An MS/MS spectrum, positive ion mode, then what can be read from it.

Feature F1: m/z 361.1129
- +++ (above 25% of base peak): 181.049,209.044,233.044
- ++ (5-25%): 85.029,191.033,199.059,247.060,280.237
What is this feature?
By mass alone: 85.029 C4H5O2+. No confident formula. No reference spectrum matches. Eluted at 1.1 min.

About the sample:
Sample origin: Euphorbiaceae
Instrument: Q-Exactive Plus
Preparation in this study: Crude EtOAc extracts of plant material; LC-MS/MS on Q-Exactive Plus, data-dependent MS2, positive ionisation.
Material: plant crude extract
Method: Q-Exactive Plus, ddMS2, positive mode
Extract: ethyl acetate
Setting: New Caledonia
Data set: New Caledonian Euphorbiaceae part2
Repository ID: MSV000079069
